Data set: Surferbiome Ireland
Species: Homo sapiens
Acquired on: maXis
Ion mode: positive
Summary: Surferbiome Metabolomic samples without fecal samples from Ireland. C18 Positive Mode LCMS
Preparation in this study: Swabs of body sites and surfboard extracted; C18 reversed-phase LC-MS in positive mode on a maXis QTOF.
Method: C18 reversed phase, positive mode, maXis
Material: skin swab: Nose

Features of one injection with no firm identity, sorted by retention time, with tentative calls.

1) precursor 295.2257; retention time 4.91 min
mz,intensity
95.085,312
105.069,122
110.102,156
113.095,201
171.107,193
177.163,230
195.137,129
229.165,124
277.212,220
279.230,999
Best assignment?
Composition C18H31O3+; not identified further. A better scan would help confirm this.

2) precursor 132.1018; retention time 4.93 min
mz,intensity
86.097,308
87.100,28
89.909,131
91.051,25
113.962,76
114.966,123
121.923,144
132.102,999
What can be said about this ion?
Likely formula C6H13NO2 ([M+H]+, ion C6H14NO2+).

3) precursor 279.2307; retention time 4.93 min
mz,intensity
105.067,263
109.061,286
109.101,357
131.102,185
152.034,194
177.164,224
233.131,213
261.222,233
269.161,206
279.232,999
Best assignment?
Composition C18H31O2+; not identified further. A better scan would help confirm this. Much of the strong signal is not assigned to this ion.

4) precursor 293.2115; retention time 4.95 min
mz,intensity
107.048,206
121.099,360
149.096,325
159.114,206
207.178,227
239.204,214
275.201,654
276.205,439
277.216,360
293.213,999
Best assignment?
Composition C18H29O3+; not identified further. Much of the strong signal is not assigned to this ion.

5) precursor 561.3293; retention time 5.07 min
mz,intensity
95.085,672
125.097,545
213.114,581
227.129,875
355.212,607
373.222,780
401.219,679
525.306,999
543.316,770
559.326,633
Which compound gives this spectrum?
Ion formula probably C28H49O11+. A better scan would help confirm this.

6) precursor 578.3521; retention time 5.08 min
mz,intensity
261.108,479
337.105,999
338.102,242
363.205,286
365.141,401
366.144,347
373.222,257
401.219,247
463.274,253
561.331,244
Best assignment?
Ion formula probably C28H52NO11+. A better scan would help confirm this.

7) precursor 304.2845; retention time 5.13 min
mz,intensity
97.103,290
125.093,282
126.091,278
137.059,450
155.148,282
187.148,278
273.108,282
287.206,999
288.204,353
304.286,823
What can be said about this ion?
Ion formula probably C17H38NO3+. A better scan would help confirm this. Much of the strong signal is not assigned to this ion.

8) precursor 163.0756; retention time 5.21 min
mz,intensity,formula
84.961,81,
105.033,523,C7H5O+
106.033,115,
127.040,156,
163.074,999,precursor
What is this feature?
Likely formula C10H10O2 ([M+H]+, ion C10H11O2+).
Candidates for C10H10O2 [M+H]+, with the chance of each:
  1-hexa-1,3,5-triynoxybutan-2-ol, C#CC#CC#COCC(O)CC (26%)
  Benzoylacetone, CC(=O)CC(=O)c1ccccc1 (18%)
  1-(7-methoxycyclohepta-1,3,4,6-tetraen-1-yl)ethanone, COC1=CC=C=CC=C1C(C)=O (17%)
  not listed (39%)

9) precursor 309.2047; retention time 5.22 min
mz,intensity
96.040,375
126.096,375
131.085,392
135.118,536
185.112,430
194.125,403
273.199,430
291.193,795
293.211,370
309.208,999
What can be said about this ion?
Ion formula probably C18H29O4+. A better scan would help confirm this. Much of the strong signal is not assigned to this ion.

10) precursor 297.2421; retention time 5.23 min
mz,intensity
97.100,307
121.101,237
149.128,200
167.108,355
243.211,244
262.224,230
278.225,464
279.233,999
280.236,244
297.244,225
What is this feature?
Composition C18H33O3+; not identified further. Much of the strong signal is not assigned to this ion.

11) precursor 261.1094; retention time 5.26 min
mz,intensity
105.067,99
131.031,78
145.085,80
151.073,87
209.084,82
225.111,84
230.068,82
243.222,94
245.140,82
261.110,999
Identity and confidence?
Ion formula probably C13H18NaO4+. A better scan would help confirm this.

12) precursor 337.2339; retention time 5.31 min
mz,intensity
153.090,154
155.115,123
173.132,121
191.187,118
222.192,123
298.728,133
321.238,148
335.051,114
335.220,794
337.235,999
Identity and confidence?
Ion formula probably C18H34NaO4+. Another ion of the same compound would help confirm this.

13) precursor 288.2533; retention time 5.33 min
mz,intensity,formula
88.075,160,C4H10NO+
95.084,56,
106.086,999,C4H12NO2+
135.117,98,C10H15+
191.177,67,
203.095,55,
214.093,64,
227.201,222,C14H27O2+
269.265,95,
288.254,666,precursor
Annotation?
Tentatively Lauryl diethanolamide, CCCCCCCCCCCC(=O)N(CCO)CCO or a related isomer (C16H33NO3, [M+H]+).
Candidates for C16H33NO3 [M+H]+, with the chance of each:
  Lauryl diethanolamide, CCCCCCCCCCCC(=O)N(CCO)CCO (62%)
  not listed (38%)

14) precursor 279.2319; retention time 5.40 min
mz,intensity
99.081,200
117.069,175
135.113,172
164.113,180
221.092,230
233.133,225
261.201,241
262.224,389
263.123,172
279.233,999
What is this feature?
Ion formula probably C18H31O2+. Much of the strong signal is not assigned to this ion.

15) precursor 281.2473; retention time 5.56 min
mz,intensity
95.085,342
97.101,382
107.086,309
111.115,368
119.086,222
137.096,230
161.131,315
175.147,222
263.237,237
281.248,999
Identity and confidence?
Composition C18H33O2+; not identified further. Much of the strong signal is not assigned to this ion.

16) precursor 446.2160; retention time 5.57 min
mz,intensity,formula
86.097,189,C5H12N+
132.102,999,C6H14NO2+
132.122,114,
133.109,115,
149.056,301,
197.111,125,
215.036,114,
303.154,146,
356.190,113,
409.274,118,
What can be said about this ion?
Ion formula probably C24H32NO7+. A better scan would help confirm this.

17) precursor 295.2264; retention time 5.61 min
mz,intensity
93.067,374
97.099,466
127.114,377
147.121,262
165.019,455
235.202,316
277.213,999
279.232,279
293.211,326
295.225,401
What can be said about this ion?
Ion formula probably C18H31O3+. Much of the strong signal is not assigned to this ion.

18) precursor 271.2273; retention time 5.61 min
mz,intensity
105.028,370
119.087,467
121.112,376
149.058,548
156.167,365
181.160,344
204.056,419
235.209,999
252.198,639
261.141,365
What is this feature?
Ion formula probably C16H31O3+. A better scan would help confirm this. Much of the strong signal is not assigned to this ion.

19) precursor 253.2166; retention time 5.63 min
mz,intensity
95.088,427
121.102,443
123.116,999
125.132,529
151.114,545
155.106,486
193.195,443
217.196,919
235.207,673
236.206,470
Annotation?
Composition C16H29O2+; not identified further.

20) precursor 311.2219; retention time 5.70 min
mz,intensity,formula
97.099,56,
109.063,123,
111.116,57,
147.117,64,C11H15+
247.204,59,
265.215,61,C17H29O2+
275.198,161,
293.212,999,C18H29O3+
294.214,111,
295.228,87,
Best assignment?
Composition C18H31O4+; not identified further. A better scan would help confirm this.

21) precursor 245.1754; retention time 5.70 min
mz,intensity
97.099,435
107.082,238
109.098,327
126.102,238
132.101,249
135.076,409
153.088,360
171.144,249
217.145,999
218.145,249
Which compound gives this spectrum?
Composition C13H25O4+; not identified further. Much of the strong signal is not assigned to this ion.

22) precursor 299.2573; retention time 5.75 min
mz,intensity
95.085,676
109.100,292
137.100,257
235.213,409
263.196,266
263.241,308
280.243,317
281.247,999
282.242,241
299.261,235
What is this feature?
Ion formula probably C18H35O3+. Much of the strong signal is not assigned to this ion.

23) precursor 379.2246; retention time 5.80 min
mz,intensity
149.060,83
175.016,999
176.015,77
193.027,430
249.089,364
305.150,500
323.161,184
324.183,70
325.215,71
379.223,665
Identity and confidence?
Losses from the precursor: C4H8 to 323.161.

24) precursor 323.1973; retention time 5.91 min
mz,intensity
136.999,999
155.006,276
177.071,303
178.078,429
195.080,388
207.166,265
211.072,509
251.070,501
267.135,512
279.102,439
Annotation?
Ion formula probably C15H32O5P+. A better scan would help confirm this. Much of the strong signal is not assigned to this ion.

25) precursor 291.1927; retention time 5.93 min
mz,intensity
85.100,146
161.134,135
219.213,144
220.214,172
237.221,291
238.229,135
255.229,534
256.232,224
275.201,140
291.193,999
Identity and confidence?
Small ions: 85.100 C6H13+.

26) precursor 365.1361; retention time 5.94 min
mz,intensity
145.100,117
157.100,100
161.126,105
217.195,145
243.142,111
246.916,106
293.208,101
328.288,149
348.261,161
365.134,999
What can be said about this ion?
Ion formula probably C20H22NaO5+.

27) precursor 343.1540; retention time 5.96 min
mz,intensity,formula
95.049,13,
95.086,10,
105.033,323,C7H5O+
106.037,29,
163.076,999,C10H11O2+
164.079,102,
165.084,22,
211.166,11,
235.205,11,
296.298,11,
What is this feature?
[M+H]+ of C20H22O5; best candidate, uncertain: Di(propylene glycol) dibenzoate, CC(COCC(C)OC(=O)c1ccccc1)OC(=O)c1ccccc1.
Candidates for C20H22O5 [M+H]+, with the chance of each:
  Di(propylene glycol) dibenzoate, CC(COCC(C)OC(=O)c1ccccc1)OC(=O)c1ccccc1 (61%)
  2-(2-benzoyloxypropoxy)propyl benzoate, CC(COC(=O)c1ccccc1)OCC(C)OC(=O)c1ccccc1 (11%)
  3-(3-benzoyloxypropoxy)propyl benzoate, O=C(OCCCOCCCOC(=O)c1ccccc1)c1ccccc1 (10%)
  2-(1-benzoyloxypropan-2-yloxy)propyl benzoate, CC(COC(=O)c1ccccc1)OC(C)COC(=O)c1ccccc1 (9%)
  not listed (9%)

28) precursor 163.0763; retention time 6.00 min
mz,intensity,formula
78.962,12,
82.062,12,
105.033,806,C7H5O+
106.037,43,
106.882,12,
107.088,14,
127.944,15,
131.084,12,
161.018,12,
163.075,999,precursor
Identity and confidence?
Composition C10H11O2+; not identified further. A better scan would help confirm this.
Candidates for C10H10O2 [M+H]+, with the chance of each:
  Benzoylacetone, CC(=O)CC(=O)c1ccccc1 (44%)
  Allyl benzoate, C=CCOC(=O)c1ccccc1 (9%)
  not listed (47%)

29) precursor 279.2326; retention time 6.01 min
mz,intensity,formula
81.070,141,C6H9+
95.085,392,C7H11+
107.085,138,C8H11+
109.101,183,C8H13+
123.116,321,C9H15+
137.133,203,C10H17+
151.147,125,C11H19+
173.133,121,
223.169,134,C14H23O2+
279.232,999,precursor
Which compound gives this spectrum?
Composition C18H31O2+; not identified further. Class: Fatty Acyls.

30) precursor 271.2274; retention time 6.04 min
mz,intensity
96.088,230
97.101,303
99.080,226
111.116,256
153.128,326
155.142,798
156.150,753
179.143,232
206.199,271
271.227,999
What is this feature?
Composition C16H31O3+; not identified further.

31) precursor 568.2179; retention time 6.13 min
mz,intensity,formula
89.061,130,C4H9O2+
149.060,999,C9H9O2+
149.092,151,
150.064,157,
163.074,141,
193.087,733,C11H13O3+
194.088,166,
341.103,488,C19H17O6+
342.105,179,
365.128,105,C21H19NO5+•
Which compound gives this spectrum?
Likely formula C30H30O10 ([M+NH4]+, ion C30H34NO10+). A better scan would help confirm this.
Candidates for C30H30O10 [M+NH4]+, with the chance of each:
  O=C(OCCOCCOC(=O)c1ccccc1C(=O)OCCOCCOC(=O)c1ccccc1)c1ccccc1 (in silico) (14%)
  O=C(OCCOCCOC(=O)c1ccc(C(=O)OCCOCCOC(=O)c2ccccc2)cc1)c1ccccc1 (in silico) (5%)
  not listed (81%)

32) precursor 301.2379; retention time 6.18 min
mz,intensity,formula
97.065,200,C6H9O+
107.085,230,C8H11+
121.102,214,C9H13+
135.115,280,
191.179,969,C14H23+
209.189,999,C14H25O+
227.200,287,C14H27O2+
238.217,214,
283.227,364,C17H31O3+
301.238,245,precursor
Annotation?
A weak lead: MG 14:1, C17H32O4, [M+H]+.

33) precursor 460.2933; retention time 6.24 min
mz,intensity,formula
118.088,152,
133.086,174,C6H13O3+
153.091,108,C9H13O2+
154.106,107,
163.074,167,C10H11O2+
195.122,137,C8H19O5+
221.142,111,C13H19NO2+•
363.310,999,C20H43O5+
364.310,153,
380.337,144,
Identity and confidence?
Tentatively CCCCCCCCCCCCOCCOCCOCCOCCOS(=O)(=O)O or a related isomer (C20H42O8S, [M+NH4]+). A better scan would help confirm this.
Candidates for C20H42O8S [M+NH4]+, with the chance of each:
  CCCCCCCCCCCCOCCOCCOCCOCCOS(=O)(=O)O (53%)
  not listed (47%)

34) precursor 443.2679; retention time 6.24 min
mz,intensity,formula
89.059,105,C4H9O2+
123.116,102,
133.086,188,C6H13O3+
163.073,105,
195.121,291,C12H19S+
305.146,86,
319.284,109,C18H39O4+
363.310,999,C20H43O5+
364.312,455,
365.314,123,
What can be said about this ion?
Tentatively CCCCCCCCCCCCOCCOCCOCCOCCOS(=O)(=O)O or a related isomer (C20H42O8S, [M+H]+).
Candidates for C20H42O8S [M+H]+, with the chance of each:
  CCCCCCCCCCCCOCCOCCOCCOCCOS(=O)(=O)O (61%)
  not listed (39%)
